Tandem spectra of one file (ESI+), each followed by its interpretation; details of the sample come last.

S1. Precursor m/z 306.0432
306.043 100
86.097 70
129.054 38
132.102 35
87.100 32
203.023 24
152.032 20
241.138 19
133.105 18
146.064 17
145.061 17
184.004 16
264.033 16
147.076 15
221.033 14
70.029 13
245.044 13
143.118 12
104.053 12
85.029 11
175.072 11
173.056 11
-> Ion C9H17NNaO5S2+, likely [M+Na]+ of C9H17NO5S2; structure open. Class: Carboxylic acids and derivatives. Another ion of the same compound would help confirm this. It comes off at 0.7 min.
Assigned peaks: 70.029 C3H4NO+; 85.029 C4H5O2+; 86.097 C5H12N+; 104.053 C4H10NS+; 129.054 C6H9O3+; 132.102 C6H14NO2+; 133.105 C7H17S+; 146.064 C6H12NOS+; 152.032 C5H7NNaO3+; 184.004 C5H7NNaO3S+; 245.044 C8H14NaO5S+ loss of CH3NS; 264.033 C7H15NNaO4S2+ loss of C2H2O; 306.043 precursor

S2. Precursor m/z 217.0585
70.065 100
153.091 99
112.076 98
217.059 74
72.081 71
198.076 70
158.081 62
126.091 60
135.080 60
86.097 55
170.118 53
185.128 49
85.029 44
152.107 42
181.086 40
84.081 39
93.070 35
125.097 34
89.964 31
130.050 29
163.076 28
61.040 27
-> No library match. No formula scored well. Small ions: 93.070 C7H9+, 85.029 C4H5O2+, 70.065 C4H8N+. Often a marker: 70.065 (proline immonium); isomers are possible. It comes off at 0.7 min.

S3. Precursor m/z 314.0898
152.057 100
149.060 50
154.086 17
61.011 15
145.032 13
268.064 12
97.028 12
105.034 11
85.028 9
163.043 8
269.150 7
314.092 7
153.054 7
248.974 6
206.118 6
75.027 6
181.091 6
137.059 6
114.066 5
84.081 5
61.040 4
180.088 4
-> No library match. No formula scored well. Small ions: 154.086 C8H12NO2+, 114.066 C4H8N3O+, 97.028 C5H5O2+, 85.028 C4H5O2+. It comes off at 0.8 min.

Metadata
Organism: Homo sapiens
Acquired on: Q Exactive
Material: urine
Method: C18 RP-UHPLC, positive mode, Q Exactive
Project: IIN - Seed Urine Data
Tags: Urine, Diabetes, Human
MassIVE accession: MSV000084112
